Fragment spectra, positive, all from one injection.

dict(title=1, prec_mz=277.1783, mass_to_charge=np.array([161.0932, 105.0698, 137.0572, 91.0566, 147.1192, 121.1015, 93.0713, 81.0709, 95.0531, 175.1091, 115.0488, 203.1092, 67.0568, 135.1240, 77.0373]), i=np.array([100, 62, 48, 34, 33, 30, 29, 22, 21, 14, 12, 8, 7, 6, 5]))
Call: Ion formula probably C17H25O3+. A better scan would help confirm this. Much of the strong signal is not assigned to this ion. RT = 6.6 min

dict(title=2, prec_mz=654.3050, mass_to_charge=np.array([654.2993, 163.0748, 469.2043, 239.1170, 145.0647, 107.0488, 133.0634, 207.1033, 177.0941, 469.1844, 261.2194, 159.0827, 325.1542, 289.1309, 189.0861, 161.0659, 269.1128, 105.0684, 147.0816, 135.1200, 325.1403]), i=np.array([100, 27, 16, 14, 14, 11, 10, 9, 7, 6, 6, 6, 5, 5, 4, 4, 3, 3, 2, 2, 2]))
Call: Composition C39H44NO8+; not identified further. A better scan would help confirm this. RT = 6.5 min.
Peaks: 654.2993 C39H44NO8+ precursor | 469.2043 C30H29O5+ | 469.1844 C26H29O8+ | 325.1403 C20H21O4+ | 261.2194 C18H29O+ | 207.1033 C12H15O3+ | 163.0748 C10H11O2+ | 147.0816 C10H11O+ | 145.0647 C10H9O+ | 133.0634 C9H9O+ | 107.0488 C7H7O+ | 105.0684 C8H9+

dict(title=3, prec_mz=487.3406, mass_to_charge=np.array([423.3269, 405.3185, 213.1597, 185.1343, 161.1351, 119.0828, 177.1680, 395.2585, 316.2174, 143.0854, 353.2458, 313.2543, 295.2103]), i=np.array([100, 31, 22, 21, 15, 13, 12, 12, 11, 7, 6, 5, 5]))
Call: Ion formula probably C30H47O5+. RT = 6.3 min.
Peaks: 423.3269 C29H43O2+ (loss of CH2O2 + H2O) | 405.3185 C29H41O+ (loss of CH6O4) | 353.2458 C24H33O2+ | 313.2543 C22H33O+ | 143.0854 C11H11+

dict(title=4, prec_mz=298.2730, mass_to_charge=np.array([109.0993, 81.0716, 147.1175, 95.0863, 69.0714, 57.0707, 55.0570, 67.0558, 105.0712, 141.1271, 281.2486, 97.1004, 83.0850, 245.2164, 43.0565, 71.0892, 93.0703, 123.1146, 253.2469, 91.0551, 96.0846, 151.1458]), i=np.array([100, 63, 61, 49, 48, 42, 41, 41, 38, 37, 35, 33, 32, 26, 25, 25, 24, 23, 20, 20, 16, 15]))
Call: Composition C18H36NO2+; not identified further. Much of the strong signal is not assigned to this ion. RT = 6.4 min

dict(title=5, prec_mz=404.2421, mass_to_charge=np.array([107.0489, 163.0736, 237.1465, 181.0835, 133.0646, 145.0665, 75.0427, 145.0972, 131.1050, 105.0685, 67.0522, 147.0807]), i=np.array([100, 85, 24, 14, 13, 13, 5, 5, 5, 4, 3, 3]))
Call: Composition C23H34NO5+; not identified further. A better scan would help confirm this. RT = 6.4 min.
Peaks: 237.1465 C14H21O3+ | 133.0646 C9H9O+ | 107.0489 C7H7O+ | 75.0427 C3H7O2+

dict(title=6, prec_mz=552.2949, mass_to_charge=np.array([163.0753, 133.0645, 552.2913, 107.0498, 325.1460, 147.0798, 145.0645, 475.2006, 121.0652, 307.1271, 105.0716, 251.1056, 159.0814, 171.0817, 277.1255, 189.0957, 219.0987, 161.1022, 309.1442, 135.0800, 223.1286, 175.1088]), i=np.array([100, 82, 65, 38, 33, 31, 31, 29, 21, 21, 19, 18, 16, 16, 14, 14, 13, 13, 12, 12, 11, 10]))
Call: Ion formula probably C32H42NO7+. RT = 6.5 min.
Peaks: 552.2913 C32H42NO7+ precursor | 325.1460 C20H21O4+ | 277.1255 C12H21O7+ | 251.1056 C17H15O2+ | 171.0817 C12H11O+ | 163.0753 C10H11O2+ | 159.0814 C11H11O+ | 147.0798 C10H11O+ | 145.0645 C10H9O+ | 135.0800 C9H11O+ | 133.0645 C9H9O+ | 121.0652 C8H9O+ | 107.0498 C7H7O+

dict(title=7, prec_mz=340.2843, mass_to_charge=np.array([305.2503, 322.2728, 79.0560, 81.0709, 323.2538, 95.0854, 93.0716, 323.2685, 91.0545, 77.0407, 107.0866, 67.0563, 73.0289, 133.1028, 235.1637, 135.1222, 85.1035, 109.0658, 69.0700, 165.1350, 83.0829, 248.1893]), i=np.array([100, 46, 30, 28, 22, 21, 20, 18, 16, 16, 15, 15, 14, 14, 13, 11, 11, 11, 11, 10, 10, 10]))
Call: Composition C20H38NO3+; not identified further. A better scan would help confirm this. RT = 6.3 min

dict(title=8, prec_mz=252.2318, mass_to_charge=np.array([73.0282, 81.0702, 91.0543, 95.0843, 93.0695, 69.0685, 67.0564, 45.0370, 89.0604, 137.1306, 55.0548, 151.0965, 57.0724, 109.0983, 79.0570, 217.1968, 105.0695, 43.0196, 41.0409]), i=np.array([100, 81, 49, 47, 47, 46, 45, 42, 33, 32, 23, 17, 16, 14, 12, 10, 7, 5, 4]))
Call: Composition C16H30NO+; not identified further. This ion alone may not settle the call. Much of the strong signal is not assigned to this ion. RT = 6.4 min

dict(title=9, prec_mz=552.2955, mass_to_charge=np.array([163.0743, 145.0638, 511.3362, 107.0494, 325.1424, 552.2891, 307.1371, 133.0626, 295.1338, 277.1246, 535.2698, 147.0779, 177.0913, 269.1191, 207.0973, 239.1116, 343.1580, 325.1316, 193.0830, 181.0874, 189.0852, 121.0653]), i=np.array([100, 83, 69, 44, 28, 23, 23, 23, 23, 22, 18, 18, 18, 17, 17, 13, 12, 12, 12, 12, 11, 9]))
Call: Ion C32H42NO7+, likely [M+NH4]+ of C32H38O7; structure open. RT = 6.4 min.
Peaks: 552.2891 C32H42NO7+ precursor | 535.2698 C32H39O7+ (loss of NH3) | 325.1424 C20H21O4+ | 295.1338 C19H19O3+ | 277.1246 C19H17O2+ | 269.1191 C17H17O3+ | 239.1116 C9H19O7+ | 181.0874 C10H13O3+ | 177.0913 C11H13O2+ | 163.0743 C10H11O2+ | 145.0638 C10H9O+ | 121.0653 C8H9O+ | 107.0494 C7H7O+

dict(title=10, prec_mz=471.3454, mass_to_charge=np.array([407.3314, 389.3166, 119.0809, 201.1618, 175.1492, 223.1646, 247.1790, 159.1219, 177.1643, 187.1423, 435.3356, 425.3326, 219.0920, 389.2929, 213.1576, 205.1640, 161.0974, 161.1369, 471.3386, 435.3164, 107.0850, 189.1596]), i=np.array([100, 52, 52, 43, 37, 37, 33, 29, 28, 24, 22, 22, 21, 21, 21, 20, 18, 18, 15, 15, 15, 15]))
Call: Composition C30H47O4+; not identified further. Possibly formed in the source. RT = 6.3 min

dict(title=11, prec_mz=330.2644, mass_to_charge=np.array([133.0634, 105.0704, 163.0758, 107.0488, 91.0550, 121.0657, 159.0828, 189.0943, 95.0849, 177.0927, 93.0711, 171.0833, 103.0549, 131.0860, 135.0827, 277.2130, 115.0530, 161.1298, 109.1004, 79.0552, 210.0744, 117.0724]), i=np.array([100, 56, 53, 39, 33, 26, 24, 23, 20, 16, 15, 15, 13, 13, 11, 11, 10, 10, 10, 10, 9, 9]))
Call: Ion formula probably C18H36NO4+. RT = 6.5 min.
Peaks: 163.0758 C10H11O2+ | 133.0634 C9H9O+ | 131.0860 C10H11+ | 121.0657 C8H9O+ | 115.0530 C9H7+ | 109.1004 C8H13+ | 107.0488 C7H7O+ | 105.0704 C8H9+ | 103.0549 C8H7+ | 95.0849 C7H11+ | 93.0711 C7H9+ | 91.0550 C7H7+ | 79.0552 C6H7+

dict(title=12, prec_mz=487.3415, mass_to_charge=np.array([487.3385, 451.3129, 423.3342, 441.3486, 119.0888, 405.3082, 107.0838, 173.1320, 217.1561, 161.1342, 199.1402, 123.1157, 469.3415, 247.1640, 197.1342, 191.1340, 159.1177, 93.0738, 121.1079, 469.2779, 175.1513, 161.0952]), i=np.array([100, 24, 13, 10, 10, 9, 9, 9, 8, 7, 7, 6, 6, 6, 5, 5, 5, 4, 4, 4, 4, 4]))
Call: Ion formula probably C30H47O5+. RT = 6.5 min

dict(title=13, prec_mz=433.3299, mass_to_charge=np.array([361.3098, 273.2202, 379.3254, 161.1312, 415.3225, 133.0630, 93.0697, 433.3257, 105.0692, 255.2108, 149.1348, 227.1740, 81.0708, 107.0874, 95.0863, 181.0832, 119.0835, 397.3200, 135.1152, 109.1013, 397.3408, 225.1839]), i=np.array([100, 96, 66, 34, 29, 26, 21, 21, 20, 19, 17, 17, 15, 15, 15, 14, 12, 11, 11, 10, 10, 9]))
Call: Ion formula probably C27H45O4+. RT = 6.6 min.
Peaks: 415.3225 C27H43O3+ (loss of H2O) | 361.3098 C24H41O2+ (loss of C3H4O2) | 273.2202 C19H29O+ | 255.2108 C19H27+ | 225.1839 C14H25O2+ | 161.1312 C12H17+ | 109.1013 C8H13+ | 105.0692 C8H9+ | 95.0863 C7H11+ | 93.0697 C7H9+ | 81.0708 C6H9+

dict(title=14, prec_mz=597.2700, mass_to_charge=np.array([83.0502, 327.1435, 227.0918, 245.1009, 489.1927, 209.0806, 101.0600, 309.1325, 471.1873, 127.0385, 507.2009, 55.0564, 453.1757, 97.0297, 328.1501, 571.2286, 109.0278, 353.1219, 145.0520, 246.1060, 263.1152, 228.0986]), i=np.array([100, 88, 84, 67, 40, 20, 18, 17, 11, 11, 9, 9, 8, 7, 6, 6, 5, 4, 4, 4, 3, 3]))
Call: Fragments with one fitting formula: 97.0297 C5H5O2+, 83.0502 C5H7O+. Formula: undetermined. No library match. RT = 6.5 min

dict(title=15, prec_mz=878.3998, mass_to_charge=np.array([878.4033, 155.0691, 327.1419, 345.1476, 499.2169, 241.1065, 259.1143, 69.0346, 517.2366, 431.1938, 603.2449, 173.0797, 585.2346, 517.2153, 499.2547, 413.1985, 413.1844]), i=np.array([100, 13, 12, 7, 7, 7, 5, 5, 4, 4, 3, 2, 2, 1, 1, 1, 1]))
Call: Ion formula probably C40H64NO20+. RT = 6.3 min.
Peaks: 878.4033 C40H64NO20+ precursor | 603.2449 C24H43O17+ | 585.2346 C24H41O16+ | 499.2547 C25H39O10+ | 499.2169 C24H35O11+ | 345.1476 C23H21O3+ | 327.1419 C16H23O7+ | 241.1065 C12H17O5+ | 173.0797 C8H13O4+ | 155.0691 C8H11O3+ | 69.0346 C4H5O+

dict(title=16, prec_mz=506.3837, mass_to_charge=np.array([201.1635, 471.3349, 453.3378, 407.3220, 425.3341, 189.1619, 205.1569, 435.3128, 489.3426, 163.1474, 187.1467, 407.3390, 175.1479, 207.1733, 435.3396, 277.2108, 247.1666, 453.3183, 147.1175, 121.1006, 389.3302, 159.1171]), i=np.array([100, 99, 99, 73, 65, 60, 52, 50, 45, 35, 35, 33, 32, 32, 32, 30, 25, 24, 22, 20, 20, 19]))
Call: Composition C30H52NO5+; not identified further. RT = 6.3 min

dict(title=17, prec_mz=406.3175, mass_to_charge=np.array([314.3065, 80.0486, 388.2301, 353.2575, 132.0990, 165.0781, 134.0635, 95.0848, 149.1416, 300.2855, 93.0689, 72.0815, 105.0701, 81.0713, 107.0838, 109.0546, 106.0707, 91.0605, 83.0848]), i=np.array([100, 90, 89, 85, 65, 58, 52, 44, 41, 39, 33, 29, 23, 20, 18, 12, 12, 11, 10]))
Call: Fragments with one fitting formula: 105.0701 C8H9+, 83.0848 C6H11+, 81.0713 C6H9+, 72.0815 C4H10N+. Formula: undetermined. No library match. RT = 6.6 min

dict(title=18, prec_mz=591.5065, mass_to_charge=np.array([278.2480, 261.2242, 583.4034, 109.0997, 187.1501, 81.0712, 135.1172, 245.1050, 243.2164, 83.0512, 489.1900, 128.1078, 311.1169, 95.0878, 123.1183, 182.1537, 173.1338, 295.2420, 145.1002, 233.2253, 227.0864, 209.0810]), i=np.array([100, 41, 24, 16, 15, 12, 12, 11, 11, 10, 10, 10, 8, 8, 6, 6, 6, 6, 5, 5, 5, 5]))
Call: Fragments with one fitting formula: 135.1172 C10H15+, 81.0712 C6H9+. Formula: undetermined. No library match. RT = 6.4 min

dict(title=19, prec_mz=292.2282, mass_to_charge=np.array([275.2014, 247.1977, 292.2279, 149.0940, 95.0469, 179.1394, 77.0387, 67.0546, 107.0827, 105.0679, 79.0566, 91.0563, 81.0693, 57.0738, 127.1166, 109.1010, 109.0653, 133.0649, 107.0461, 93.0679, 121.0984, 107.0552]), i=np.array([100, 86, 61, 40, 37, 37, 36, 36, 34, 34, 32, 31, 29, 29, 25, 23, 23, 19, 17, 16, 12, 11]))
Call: Composition C18H30NO2+; not identified further. A better scan would help confirm this. Much of the strong signal is not assigned to this ion. RT = 6.5 min

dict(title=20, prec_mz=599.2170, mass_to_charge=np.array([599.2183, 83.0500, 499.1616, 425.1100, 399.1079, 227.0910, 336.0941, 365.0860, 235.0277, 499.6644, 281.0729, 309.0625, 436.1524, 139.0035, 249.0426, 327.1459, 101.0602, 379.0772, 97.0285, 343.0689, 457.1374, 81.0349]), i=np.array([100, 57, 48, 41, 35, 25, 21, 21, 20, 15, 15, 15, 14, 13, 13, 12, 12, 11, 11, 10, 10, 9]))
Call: Fragments with one fitting formula: 83.0500 C5H7O+, 81.0349 C5H5O+. Formula: undetermined. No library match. RT = 6.5 min

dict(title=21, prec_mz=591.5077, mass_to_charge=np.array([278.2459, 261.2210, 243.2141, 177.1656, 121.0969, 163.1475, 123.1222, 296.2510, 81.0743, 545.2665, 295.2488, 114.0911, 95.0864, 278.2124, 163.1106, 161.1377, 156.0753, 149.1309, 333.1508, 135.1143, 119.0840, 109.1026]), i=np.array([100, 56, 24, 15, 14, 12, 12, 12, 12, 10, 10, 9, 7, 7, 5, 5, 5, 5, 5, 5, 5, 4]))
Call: Ion formula probably C36H67N2O4+. RT = 6.4 min.
Peaks: 278.2459 C18H32NO+ | 278.2124 C17H28NO2+ | 261.2210 C18H29O+ | 163.1475 C12H19+ | 163.1106 C11H15O+ | 135.1143 C5H15N2O2+ | 121.0969 C4H13N2O2+ | 119.0840 C9H11+ | 114.0911 C6H12NO+ | 109.1026 C8H13+ | 95.0864 C7H11+

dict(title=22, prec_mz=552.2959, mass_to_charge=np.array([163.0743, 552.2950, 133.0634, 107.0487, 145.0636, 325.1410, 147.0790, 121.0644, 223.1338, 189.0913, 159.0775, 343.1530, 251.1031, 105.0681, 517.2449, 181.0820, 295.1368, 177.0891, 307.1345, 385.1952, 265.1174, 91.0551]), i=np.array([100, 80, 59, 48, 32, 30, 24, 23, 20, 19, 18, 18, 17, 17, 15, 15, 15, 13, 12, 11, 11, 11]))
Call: Ion formula probably C32H42NO7+. RT = 6.5 min.
Peaks: 552.2950 C32H42NO7+ precursor | 343.1530 C20H23O5+ | 325.1410 C20H21O4+ | 307.1345 C20H19O3+ | 223.1338 C13H19O3+ | 189.0913 C12H13O2+ | 163.0743 C10H11O2+ | 147.0790 C10H11O+ | 145.0636 C10H9O+ | 133.0634 C9H9O+ | 121.0644 C8H9O+ | 107.0487 C7H7O+ | 91.0551 C7H7+

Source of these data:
Source given for the study: unidentified soil organisms
Mass spectrometer: TripleTOF 5600
Method: positive mode, TripleTOF 5600
Material: soil
Dataset: Nitrogen deposition soil samples
